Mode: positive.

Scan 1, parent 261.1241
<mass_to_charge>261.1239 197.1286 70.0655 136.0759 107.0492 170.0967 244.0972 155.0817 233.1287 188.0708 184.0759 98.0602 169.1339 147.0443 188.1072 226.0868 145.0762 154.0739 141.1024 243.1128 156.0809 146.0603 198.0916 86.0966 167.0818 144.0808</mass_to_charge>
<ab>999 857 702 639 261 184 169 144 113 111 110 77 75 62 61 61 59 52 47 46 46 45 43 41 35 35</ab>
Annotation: Ion formula probably C14H17N2O3+. (p = 0.80). It comes off at 3.7 min.
Peak assignments: 261.1239 C14H17N2O3+ (precursor); 244.0972 C14H14NO3+ (loss of NH3); 243.1128 C14H15N2O2+ (loss of H2O); 233.1287 C13H17N2O2+ (loss of CO); 226.0868 C14H12NO2+ (loss of H2O + NH3); 198.0916 C13H12NO+ (loss of CH5NO2); 188.1072 C12H14NO+ (loss of C2H3NO2); 188.0708 C11H10NO2+ (loss of C3H7NO); 184.0759 C12H10NO+ (loss of C2H7NO2); 170.0967 C12H12N+ (loss of C2H5NO3); 167.0818 C8H11N2O2+ (loss of C6H6O); 156.0809 C11H10N+; 155.0817 C7H11N2O2+; 147.0443 C9H7O2+; 146.0603 C9H8NO+; 145.0762 C9H9N2+; 144.0808 C10H10N+; 141.1024 C7H13N2O+; 136.0759 C8H10NO+; 107.0492 C7H7O+; 98.0602 C5H8NO+; 86.0966 C5H12N+; 70.0655 C4H8N+

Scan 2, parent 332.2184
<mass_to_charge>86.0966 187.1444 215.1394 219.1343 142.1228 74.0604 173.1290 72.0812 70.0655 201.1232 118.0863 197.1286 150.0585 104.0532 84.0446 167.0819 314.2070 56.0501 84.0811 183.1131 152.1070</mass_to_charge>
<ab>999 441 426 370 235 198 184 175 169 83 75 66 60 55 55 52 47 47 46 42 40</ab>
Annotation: [M+H]+ of C15H29N3O5; a weak lead is Ile-Thr-Val, CCC(C)C(N)C(=O)NC(C(=O)NC(C(=O)O)C(C)C)C(C)O or something close to it. Class: Polypeptides. (p = 0.52). It comes off at 3.7 min.
Peak assignments: 314.2070 C15H28N3O4+ (loss of H2O); 219.1343 C9H19N2O4+; 215.1394 C10H19N2O3+; 201.1232 C9H17N2O3+; 197.1286 C10H17N2O2+; 187.1444 C9H19N2O2+; 183.1131 C9H15N2O2+; 173.1290 C8H17N2O2+; 167.0819 C8H11N2O2+; 152.1070 C9H14NO+; 142.1228 C8H16NO+; 118.0863 C5H12NO2+; 86.0966 C5H12N+; 84.0811 C5H10N+; 84.0446 C4H6NO+; 74.0604 C3H8NO+; 72.0812 C4H10N+; 70.0655 C4H8N+; 56.0501 C3H6N+
Possible structures for C15H29N3O5 [M+H]+ (probability): Ile-Thr-Val, CCC(C)C(N)C(=O)NC(C(=O)NC(C(=O)O)C(C)C)C(C)O 41%; Leu-Thr-Val, CC(C)CC(N)C(=O)NC(C(=O)NC(C(=O)O)C(C)C)C(C)O 7%; other 52%

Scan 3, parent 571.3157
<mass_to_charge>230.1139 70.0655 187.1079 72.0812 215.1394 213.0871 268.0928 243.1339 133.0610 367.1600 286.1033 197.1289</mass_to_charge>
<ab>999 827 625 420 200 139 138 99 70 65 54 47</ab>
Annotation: By mass alone: 72.0812 C4H10N+, 70.0655 C4H8N+. It comes off at 3.8 min.

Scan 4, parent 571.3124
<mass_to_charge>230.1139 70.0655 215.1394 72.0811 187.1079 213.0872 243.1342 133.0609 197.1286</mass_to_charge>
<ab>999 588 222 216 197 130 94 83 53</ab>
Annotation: By mass alone: 72.0811 C4H10N+, 70.0655 C4H8N+. Candidate ion formulas, none certain: C30H43N4O7+ (98% of fragment height). It comes off at 3.7 min.

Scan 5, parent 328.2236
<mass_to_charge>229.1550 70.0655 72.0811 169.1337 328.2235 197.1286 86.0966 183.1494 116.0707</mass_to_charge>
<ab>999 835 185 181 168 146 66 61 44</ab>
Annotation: [M+H]+ of C16H29N3O4; a weak lead is Diprotin B, CC(C)CC(NC(=O)C1CCCN1C(=O)C(N)C(C)C)C(=O)O or something close to it. (p = 0.52). It comes off at 3.7 min.
Peak assignments: 328.2235 C16H30N3O4+ (precursor); 229.1550 C11H21N2O3+ (loss of C5H9NO); 197.1286 C10H17N2O2+; 183.1494 C10H19N2O+; 169.1337 C9H17N2O+; 116.0707 C5H10NO2+; 86.0966 C5H12N+; 72.0811 C4H10N+; 70.0655 C4H8N+
Possible structures for C16H29N3O4 [M+H]+ (probability): Diprotin B, CC(C)CC(NC(=O)C1CCCN1C(=O)C(N)C(C)C)C(=O)O 30%; CCC(C)C(NC(=O)C1CCCN1C(=O)C(N)C(C)C)C(=O)O 11%; other 59%

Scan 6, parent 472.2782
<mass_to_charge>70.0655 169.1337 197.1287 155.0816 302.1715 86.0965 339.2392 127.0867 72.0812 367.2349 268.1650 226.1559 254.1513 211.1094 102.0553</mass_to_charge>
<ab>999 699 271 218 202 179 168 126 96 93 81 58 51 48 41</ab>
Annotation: Ion C21H38N5O7+, likely [M+H]+ of C21H37N5O7; structure open. This scan alone may not settle the call. (p = 0.85). It comes off at 3.8 min.
Peak assignments: 367.2349 C18H31N4O4+; 302.1715 C13H24N3O5+; 268.1650 C13H22N3O3+; 226.1559 C11H20N3O2+; 197.1287 C10H17N2O2+; 169.1337 C9H17N2O+; 155.0816 C7H11N2O2+; 127.0867 C6H11N2O+; 102.0553 C4H8NO2+; 86.0965 C5H12N+; 72.0812 C4H10N+; 70.0655 C4H8N+

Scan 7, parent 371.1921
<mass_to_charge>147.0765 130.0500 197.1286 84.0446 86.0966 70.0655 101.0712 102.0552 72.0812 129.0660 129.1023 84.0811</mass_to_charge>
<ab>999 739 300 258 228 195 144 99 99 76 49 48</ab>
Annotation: Ion C16H27N4O6+, likely [M+H]+ of C16H26N4O6; structure open. Class: Carboxylic acids and derivatives. (p = 0.81). It comes off at 3.7 min.
Peak assignments: 197.1286 C10H17N2O2+; 147.0765 C5H11N2O3+; 130.0500 C5H8NO3+; 129.1023 C6H13N2O+; 129.0660 C5H9N2O2+; 102.0552 C4H8NO2+; 101.0712 C4H9N2O+; 86.0966 C5H12N+; 84.0811 C5H10N+; 84.0446 C4H6NO+; 72.0812 C4H10N+; 70.0655 C4H8N+
Possible structures for C16H26N4O6 [M+H]+ (probability): CC(C)CC(NC(=O)C1CCC(=O)N1)C(=O)NC(CCC(N)=O)C(=O)O (in silico) 7%; CCC(C)C(NC(=O)C1CCC(=O)N1)C(=O)NC(CCC(N)=O)C(=O)O (in silico) 5%; other 88%

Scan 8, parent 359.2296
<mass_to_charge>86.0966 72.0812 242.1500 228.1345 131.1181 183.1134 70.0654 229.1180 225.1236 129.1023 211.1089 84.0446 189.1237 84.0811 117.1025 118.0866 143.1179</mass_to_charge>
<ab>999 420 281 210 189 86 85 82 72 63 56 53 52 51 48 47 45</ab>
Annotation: [M+H]+ of C16H30N4O5; a weak lead is Leu-Gln-Val, CC(C)CC(N)C(=O)NC(CCC(N)=O)C(=O)NC(C(=O)O)C(C)C or something close to it. (p = 0.52). It comes off at 3.7 min.
Peak assignments: 242.1500 C11H20N3O3+; 229.1180 C10H17N2O4+; 228.1345 C10H18N3O3+; 225.1236 C11H17N2O3+; 211.1089 C10H15N2O3+; 189.1237 C8H17N2O3+; 183.1134 C9H15N2O2+; 143.1179 C7H15N2O+; 131.1181 C6H15N2O+; 129.1023 C6H13N2O+; 118.0866 C5H12NO2+; 117.1025 C5H13N2O+; 86.0966 C5H12N+; 84.0811 C5H10N+; 84.0446 C4H6NO+; 72.0812 C4H10N+; 70.0654 C4H8N+
Possible structures for C16H30N4O5 [M+H]+ (probability): Leu-Gln-Val, CC(C)CC(N)C(=O)NC(CCC(N)=O)C(=O)NC(C(=O)O)C(C)C 7%; Val-Gln-Ile, CCC(C)C(NC(=O)C(CCC(N)=O)NC(=O)C(N)C(C)C)C(=O)O 5%; Val-Gln-Leu, CC(C)CC(NC(=O)C(CCC(N)=O)NC(=O)C(N)C(C)C)C(=O)O 4%; other 84%

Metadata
Source given for the study: 818|Bacteroides thetaiotaomicron
Instrument: Q Exactive
This injection: time: 72 h; treatment: Pickles extract; medium: PSB; method: C18 reverse phase, positive mode, Q Exactive; extract: C18 SPE, methanol-water (1:1)
Project: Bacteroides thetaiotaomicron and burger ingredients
